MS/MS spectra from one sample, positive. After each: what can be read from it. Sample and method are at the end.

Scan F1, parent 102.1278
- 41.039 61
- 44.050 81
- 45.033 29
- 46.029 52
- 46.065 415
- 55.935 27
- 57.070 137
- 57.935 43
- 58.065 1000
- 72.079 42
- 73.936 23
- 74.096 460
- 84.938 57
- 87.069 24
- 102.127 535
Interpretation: Likely Triethylamine, CCN(CC)CC (C6H15N, [M+H]+).
Structure candidates for C6H15N [M+H]+, most likely first: Triethylamine, CCN(CC)CC (0.80); something else (0.20)
Assigned peaks: 102.127 C6H16N+ precursor; 74.096 C4H12N+ (C2H4 lost); 58.065 C3H8N+ (C3H8 lost); 57.070 C4H9+ (C2H7N lost); 46.065 C2H8N+ (C4H8 lost); 44.050 C2H6N+ (C4H10 lost); 41.039 C3H5+ (C3H11N lost)

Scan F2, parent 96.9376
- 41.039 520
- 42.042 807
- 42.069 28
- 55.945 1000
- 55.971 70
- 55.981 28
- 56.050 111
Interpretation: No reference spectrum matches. Formula: undetermined.

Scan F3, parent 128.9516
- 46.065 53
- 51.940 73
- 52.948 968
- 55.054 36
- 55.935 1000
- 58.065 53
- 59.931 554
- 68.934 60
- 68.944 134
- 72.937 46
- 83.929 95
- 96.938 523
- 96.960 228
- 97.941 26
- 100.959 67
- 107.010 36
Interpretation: Reads as inorganic or metal-containing ion.

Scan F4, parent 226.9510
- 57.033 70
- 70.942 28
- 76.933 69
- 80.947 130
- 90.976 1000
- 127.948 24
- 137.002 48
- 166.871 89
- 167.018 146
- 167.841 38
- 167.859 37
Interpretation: Reads as inorganic or metal-containing ion.

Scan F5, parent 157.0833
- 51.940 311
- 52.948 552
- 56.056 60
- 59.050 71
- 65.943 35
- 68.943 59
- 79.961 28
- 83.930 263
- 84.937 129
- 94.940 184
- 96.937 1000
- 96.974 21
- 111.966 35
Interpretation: Reads as inorganic or metal-containing ion.

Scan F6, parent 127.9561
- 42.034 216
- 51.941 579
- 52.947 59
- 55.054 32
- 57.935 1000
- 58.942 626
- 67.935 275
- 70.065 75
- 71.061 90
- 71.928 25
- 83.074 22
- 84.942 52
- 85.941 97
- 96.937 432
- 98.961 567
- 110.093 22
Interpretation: Reads as inorganic or metal-containing ion.

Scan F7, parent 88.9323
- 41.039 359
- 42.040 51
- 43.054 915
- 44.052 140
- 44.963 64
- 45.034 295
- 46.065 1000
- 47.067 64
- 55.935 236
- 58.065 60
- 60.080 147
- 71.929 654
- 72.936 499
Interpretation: Likely iron adduct ion: FeHO2+.

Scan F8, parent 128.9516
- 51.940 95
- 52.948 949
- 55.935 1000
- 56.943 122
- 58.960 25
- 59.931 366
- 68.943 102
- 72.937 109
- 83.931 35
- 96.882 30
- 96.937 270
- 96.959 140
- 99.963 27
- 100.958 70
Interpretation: Reads as inorganic or metal-containing ion.

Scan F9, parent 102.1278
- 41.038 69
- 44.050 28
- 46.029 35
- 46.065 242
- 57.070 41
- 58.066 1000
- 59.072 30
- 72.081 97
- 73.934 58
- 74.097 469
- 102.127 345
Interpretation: Likely Triethylamine, CCN(CC)CC (C6H15N, [M+H]+). Likely class: Organonitrogen compounds.
Structure candidates for C6H15N [M+H]+, most likely first: Triethylamine, CCN(CC)CC (0.80); something else (0.20)
Assigned peaks: 102.127 C6H16N+ precursor; 74.097 C4H12N+ (C2H4 lost); 72.081 C4H10N+ (C2H6 lost); 58.066 C3H8N+ (C3H8 lost); 57.070 C4H9+ (C2H7N lost); 46.065 C2H8N+ (C4H8 lost); 41.038 C3H5+ (C3H11N lost)

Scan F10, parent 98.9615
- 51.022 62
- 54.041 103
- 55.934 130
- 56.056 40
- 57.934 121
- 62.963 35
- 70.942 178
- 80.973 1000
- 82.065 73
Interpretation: Reads as inorganic or metal-containing ion.

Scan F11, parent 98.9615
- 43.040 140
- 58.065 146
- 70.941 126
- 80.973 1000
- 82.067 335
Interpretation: Reads as inorganic or metal-containing ion. This scan alone may not settle the call.

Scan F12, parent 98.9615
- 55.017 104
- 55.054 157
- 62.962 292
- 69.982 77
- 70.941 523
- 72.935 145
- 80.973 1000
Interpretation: Reads as inorganic or metal-containing ion.

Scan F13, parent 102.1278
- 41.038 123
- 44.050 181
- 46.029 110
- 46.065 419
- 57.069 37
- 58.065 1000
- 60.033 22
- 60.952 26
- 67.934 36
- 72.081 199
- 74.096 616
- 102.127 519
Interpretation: Likely Triethylamine, CCN(CC)CC (C6H15N, [M+H]+). Likely class: Organonitrogen compounds.
Structure candidates for C6H15N [M+H]+, most likely first: Triethylamine, CCN(CC)CC (0.80); something else (0.20)
Assigned peaks: 102.127 C6H16N+ precursor; 74.096 C4H12N+ (C2H4 lost); 72.081 C4H10N+ (C2H6 lost); 58.065 C3H8N+ (C3H8 lost); 46.065 C2H8N+ (C4H8 lost); 44.050 C2H6N+ (C4H10 lost); 41.038 C3H5+ (C3H11N lost)

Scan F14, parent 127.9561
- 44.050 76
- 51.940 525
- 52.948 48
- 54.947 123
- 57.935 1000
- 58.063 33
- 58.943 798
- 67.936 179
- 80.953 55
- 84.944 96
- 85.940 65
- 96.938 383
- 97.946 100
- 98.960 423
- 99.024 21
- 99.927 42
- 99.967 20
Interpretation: Reads as inorganic or metal-containing ion.

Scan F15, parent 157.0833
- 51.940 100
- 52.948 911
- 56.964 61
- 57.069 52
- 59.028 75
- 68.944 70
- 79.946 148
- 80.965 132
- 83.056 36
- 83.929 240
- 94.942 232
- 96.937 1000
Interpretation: Reads as inorganic or metal-containing ion.

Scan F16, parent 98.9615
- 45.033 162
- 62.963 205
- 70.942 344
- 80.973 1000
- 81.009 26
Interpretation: Reads as inorganic or metal-containing ion.

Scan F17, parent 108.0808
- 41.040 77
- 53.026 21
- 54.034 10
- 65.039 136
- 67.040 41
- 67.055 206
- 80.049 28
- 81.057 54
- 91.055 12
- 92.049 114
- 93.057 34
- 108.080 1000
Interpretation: Ion formula probably C7H10N+. This spectrum alone may not be enough to confirm it.
Assigned peaks: 108.080 C7H10N+ precursor; 93.057 C6H7N+•; 92.049 C6H6N+ (CH4 lost); 80.049 C5H6N+ (C2H4 lost); 67.055 C5H7+ (C2H3N lost); 65.039 C5H5+ (C2H5N lost); 54.034 C3H4N+ (C4H6 lost)

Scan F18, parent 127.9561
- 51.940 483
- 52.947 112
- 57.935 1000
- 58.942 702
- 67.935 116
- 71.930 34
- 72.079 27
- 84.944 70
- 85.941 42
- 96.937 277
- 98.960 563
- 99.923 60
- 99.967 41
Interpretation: Reads as inorganic or metal-containing ion.

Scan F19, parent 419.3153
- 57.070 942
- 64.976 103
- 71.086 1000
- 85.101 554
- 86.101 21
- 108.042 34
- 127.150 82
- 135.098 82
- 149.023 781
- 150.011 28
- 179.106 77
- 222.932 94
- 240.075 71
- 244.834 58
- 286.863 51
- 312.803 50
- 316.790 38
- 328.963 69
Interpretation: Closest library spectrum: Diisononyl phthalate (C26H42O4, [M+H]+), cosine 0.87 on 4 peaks; too weak to name it. Tentative formulas, best first: C26H43O4+ 0.84. The first would be C26H42O4 as [M+H]+. Assuming C26H43O4+: assigned ions: 179.106 C11H15O2+, 149.023 C8H5O3+, 85.101 C6H13+, 71.086 C5H11+, 57.070 C4H9+.

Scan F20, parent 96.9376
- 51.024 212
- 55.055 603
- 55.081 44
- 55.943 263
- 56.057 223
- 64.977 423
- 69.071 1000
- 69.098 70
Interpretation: Reads as inorganic or metal-containing ion. This scan alone may not settle the call.

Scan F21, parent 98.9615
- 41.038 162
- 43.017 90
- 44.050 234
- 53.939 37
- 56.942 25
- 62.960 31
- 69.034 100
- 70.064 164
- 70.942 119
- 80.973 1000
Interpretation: Reads as inorganic or metal-containing ion.

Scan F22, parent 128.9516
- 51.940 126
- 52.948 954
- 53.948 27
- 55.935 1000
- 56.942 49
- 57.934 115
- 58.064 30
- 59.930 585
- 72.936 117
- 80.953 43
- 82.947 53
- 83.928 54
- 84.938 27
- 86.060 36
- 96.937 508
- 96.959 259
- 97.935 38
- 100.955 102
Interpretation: Reads as inorganic or metal-containing ion.

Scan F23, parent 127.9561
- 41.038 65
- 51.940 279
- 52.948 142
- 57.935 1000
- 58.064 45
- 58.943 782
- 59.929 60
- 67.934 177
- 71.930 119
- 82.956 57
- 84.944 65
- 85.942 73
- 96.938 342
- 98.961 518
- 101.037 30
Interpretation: Reads as inorganic or metal-containing ion.

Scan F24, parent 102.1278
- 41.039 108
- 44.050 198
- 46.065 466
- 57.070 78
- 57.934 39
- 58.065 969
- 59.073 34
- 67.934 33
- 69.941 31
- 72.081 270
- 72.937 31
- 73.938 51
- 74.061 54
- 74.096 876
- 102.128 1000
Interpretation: Likely Triethylamine, CCN(CC)CC (C6H15N, [M+H]+). Likely class: Organonitrogen compounds.
Structure candidates for C6H15N [M+H]+, most likely first: Triethylamine, CCN(CC)CC (0.80); something else (0.20)
Assigned peaks: 102.128 C6H16N+ precursor; 74.096 C4H12N+ (C2H4 lost); 72.081 C4H10N+ (C2H6 lost); 58.065 C3H8N+ (C3H8 lost); 57.070 C4H9+ (C2H7N lost); 46.065 C2H8N+ (C4H8 lost); 44.050 C2H6N+ (C4H10 lost); 41.039 C3H5+ (C3H11N lost)

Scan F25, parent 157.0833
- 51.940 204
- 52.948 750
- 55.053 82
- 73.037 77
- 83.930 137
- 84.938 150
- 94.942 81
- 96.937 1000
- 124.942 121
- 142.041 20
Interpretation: Reads as inorganic or metal-containing ion.

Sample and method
Organism: Homo sapiens
Mass spectrometer: 6545 Q-TOF LC/MS
Study: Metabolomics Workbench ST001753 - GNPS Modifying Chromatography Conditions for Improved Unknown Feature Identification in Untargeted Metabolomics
